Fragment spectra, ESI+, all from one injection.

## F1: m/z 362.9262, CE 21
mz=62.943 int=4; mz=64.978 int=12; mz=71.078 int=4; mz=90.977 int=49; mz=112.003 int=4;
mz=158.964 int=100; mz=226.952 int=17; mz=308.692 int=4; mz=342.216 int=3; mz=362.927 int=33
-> Reads as salt cluster ion (C5H5O10Na6+). (p = 0.94). RT 22.0 min.

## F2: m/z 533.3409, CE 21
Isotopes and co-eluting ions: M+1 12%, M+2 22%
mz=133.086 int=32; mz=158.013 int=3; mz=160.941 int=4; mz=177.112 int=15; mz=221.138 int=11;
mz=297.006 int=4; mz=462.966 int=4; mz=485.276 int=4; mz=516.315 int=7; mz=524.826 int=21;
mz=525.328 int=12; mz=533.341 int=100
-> Precursor loses NH3 to 516.315. RT 22.0 min.

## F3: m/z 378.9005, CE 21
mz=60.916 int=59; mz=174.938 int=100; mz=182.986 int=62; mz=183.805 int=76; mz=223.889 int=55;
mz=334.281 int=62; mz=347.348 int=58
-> Reads as inorganic or metal-containing ion. (p = 0.65) The spectrum may be mixed. RT 22.1 min.

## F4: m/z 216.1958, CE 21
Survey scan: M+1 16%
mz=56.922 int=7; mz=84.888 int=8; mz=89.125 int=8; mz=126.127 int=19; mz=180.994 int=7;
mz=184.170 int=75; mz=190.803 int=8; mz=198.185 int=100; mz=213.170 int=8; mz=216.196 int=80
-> C12H26NO2+; most likely C12H25NO2 as [M+H]+. No structure assigned. (p = 0.89). RT 22.3 min.
Assigned peaks: 126.127: C8H16N+ loss of C4H10O2; 184.170: C11H22NO+ loss of CH4O; 198.185: C12H24NO+ loss of H2O; 216.196: precursor

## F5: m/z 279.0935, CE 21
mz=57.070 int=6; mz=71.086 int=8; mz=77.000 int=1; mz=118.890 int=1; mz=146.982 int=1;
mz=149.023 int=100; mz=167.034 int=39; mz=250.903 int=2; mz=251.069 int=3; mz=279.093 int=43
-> No annotation. The spectrum may be mixed. RT 22.1 min.

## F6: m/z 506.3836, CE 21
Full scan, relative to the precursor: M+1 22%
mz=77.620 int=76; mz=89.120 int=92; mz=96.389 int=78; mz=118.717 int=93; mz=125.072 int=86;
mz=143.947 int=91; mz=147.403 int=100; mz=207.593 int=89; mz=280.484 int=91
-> Ion formula probably C30H52NO5+. A better scan would help confirm this. Much of the strong signal is not assigned to this ion. RT 22.4 min.

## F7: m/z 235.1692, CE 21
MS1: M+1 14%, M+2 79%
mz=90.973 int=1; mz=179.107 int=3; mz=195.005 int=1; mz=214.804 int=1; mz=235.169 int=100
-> Ion formula probably C15H23O2+. RT 22.3 min.

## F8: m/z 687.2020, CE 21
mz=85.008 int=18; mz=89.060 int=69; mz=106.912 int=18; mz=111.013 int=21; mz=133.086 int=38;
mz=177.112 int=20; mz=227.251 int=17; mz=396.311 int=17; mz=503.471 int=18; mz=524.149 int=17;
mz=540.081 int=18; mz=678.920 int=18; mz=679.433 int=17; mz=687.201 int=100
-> Unassigned. The spectrum may be mixed. RT 22.2 min.

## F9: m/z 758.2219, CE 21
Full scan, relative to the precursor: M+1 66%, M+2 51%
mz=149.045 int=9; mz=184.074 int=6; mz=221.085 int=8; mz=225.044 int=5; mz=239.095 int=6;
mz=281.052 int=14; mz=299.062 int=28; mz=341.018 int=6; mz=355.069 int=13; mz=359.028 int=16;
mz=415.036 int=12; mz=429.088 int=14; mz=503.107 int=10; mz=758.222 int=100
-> Unassigned. RT 22.3 min.

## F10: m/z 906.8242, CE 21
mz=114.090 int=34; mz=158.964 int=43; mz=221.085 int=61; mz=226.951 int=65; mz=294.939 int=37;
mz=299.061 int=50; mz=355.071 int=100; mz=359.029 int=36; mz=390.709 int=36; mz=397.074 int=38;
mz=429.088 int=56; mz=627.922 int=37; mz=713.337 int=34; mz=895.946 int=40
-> Reads as salt cluster ion (C13H13O26Na14+). A better scan would help confirm this. (p = 0.88) The spectrum may be mixed. RT 22.1 min.

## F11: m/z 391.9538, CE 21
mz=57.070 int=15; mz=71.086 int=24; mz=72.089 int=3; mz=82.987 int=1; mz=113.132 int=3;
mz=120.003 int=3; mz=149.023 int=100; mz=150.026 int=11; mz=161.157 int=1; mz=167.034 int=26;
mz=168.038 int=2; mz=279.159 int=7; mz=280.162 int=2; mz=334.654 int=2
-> No confident match or formula. The spectrum may be mixed. RT 22.2 min.

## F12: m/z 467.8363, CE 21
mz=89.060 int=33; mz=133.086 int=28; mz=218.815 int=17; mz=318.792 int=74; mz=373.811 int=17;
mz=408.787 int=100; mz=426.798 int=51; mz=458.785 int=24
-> Reads as inorganic or metal-containing ion. (p = 0.80) The spectrum may be mixed. RT 22.2 min.

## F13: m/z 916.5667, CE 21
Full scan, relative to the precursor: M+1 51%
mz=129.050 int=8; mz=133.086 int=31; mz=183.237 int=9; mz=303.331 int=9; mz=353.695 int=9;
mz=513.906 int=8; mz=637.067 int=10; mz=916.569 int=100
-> Ion formula probably C40H86NO21+. A better scan would help confirm this. RT 22.1 min.

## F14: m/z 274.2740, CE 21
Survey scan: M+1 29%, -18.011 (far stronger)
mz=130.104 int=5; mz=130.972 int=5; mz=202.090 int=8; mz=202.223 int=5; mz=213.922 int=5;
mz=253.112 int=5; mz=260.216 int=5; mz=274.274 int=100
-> Ion formula probably C16H36NO2+. RT 22.2 min.

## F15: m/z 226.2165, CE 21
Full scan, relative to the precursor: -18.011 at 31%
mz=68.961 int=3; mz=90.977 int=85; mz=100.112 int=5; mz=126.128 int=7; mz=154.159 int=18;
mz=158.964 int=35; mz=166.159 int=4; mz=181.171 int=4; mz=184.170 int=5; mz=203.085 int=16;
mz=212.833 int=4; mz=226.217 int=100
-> Composition C14H28NO+; not identified further. A better scan would help confirm this. RT 22.1 min.

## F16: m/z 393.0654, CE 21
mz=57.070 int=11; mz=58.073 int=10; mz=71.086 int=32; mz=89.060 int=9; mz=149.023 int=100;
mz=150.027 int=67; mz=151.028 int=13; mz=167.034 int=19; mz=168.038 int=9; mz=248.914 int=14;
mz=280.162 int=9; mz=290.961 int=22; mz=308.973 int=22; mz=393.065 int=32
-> Tentative formulas, best first: C14H22BrN2O6+ (score 0.09, explains 64%). The spectrum may be mixed. RT 22.3 min.

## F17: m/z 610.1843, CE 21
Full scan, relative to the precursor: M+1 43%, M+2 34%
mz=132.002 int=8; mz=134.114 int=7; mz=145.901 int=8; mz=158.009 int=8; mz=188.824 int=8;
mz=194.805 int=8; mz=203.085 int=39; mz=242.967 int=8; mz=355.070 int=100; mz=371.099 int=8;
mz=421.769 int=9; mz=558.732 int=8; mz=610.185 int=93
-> Reads as siloxane background ion. A better scan would help confirm this. (p = 0.93). RT 22.3 min.

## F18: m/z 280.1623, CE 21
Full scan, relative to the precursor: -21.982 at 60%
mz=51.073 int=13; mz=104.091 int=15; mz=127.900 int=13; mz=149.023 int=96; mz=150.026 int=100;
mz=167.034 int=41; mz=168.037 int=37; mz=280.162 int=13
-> Composition C16H23O4+; not identified further. What was isolated is the M+1 isotope of that ion. RT 22.0 min.

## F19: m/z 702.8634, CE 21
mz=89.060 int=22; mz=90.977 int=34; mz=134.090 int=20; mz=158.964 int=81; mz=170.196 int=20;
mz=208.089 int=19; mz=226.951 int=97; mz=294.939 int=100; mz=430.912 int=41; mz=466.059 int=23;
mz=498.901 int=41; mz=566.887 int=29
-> Reads as salt cluster ion (C10H10O20Na11+). (p = 0.64). RT 22.1 min.

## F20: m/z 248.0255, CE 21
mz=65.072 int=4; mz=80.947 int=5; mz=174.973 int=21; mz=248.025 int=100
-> [M+H]+ of C8H10ClN3O2S, probably Thiamethoxam urea, CN1COCN(Cc2cnc(Cl)s2)C1=O. A better scan would help confirm this. (p = 0.76). RT 22.3 min.
Structure candidates for C8H10ClN3O2S [M+H]+, most likely first: Thiamethoxam urea, CN1COCN(Cc2cnc(Cl)s2)C1=O 76%; something else 24%
Assigned peaks: 174.973: C5H4ClN2OS+ loss of C3H7NO; 248.025: precursor

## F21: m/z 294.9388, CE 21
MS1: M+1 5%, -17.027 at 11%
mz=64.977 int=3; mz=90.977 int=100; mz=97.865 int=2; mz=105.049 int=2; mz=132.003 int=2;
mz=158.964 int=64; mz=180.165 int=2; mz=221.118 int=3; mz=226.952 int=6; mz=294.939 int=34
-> Reads as inorganic or metal-containing ion. (p = 0.80). RT 22.0 min.

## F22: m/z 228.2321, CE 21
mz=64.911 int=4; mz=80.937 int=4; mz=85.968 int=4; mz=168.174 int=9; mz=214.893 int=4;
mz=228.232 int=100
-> C14H30NO+; most likely C14H29NO as [M+H]+. No structure assigned. RT 22.1 min.

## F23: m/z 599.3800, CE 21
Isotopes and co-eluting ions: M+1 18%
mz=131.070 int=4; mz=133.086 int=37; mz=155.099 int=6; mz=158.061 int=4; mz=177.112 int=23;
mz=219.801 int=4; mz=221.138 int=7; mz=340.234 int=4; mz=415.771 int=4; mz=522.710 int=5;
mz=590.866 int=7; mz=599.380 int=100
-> Unassigned. RT 22.1 min.

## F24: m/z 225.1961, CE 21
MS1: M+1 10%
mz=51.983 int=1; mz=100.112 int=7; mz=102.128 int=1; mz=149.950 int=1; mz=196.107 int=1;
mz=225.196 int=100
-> C13H25N2O+; most likely C13H24N2O as [M+H]+. No structure assigned. (p = 0.78). RT 22.3 min.
Structure candidates for C13H24N2O [M+H]+, most likely first: Dicyclohexylurea, O=C(NC1CCCCC1)NC1CCCCC1 36%; something else 64%
Assigned peaks: 100.112: C6H14N+; 102.128: C6H16N+; 225.196: precursor

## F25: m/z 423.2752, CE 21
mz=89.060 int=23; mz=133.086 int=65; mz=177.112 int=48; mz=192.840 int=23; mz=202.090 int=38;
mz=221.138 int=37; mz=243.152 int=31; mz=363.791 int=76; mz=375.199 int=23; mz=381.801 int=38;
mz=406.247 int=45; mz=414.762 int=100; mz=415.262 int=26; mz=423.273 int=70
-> Precursor loses NH3 to 406.247. The spectrum may be mixed. RT 22.0 min.

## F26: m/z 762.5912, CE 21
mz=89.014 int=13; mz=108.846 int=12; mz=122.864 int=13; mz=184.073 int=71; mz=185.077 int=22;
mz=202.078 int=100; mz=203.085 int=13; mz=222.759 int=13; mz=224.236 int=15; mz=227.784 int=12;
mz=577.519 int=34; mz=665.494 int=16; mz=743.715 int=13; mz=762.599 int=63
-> Probably PC 34:1, C42H82NO8P, as [M+H]+. What was isolated is the M+2 isotope of that ion. (p = 0.79) The spectrum may be mixed. RT 22.4 min.

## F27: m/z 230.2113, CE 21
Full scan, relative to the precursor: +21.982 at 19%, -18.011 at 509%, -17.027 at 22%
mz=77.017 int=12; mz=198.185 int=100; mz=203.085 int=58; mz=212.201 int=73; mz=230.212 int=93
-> Ion formula probably C13H28NO2+. (p = 0.78). RT 22.4 min.
Assigned peaks: 198.185: C12H24NO+ loss of CH4O; 212.201: C13H26NO+ loss of H2O; 230.212: precursor

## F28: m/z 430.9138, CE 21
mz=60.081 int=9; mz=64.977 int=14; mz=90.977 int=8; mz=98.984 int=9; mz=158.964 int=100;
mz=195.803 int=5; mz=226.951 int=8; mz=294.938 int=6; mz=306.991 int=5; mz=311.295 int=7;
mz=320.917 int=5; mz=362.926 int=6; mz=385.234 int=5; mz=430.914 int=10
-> Reads as inorganic or metal-containing ion. (p = 0.80) The spectrum may be mixed. RT 22.0 min.

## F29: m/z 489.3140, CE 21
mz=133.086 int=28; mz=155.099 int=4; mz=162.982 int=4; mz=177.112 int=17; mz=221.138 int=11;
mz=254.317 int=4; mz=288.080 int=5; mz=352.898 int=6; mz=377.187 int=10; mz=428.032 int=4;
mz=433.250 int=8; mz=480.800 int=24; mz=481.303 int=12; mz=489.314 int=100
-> Precursor loses C4H8 to 433.250. The spectrum may be mixed. RT 22.0 min.

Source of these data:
Organism: Homo sapiens; human cytomegalovirus
Acquired on: Thermo Orbitrap Exploris 240
Sample: time: 72 hours post infection; method: positive mode, reversed phase C18; strain: primary human foreskin fibroblasts (HFF); treatment: HCMV infection with vehicle (water); material: cultured primary fibroblast cells; sample source: Primary human fibroblast cells (HFF)
Title: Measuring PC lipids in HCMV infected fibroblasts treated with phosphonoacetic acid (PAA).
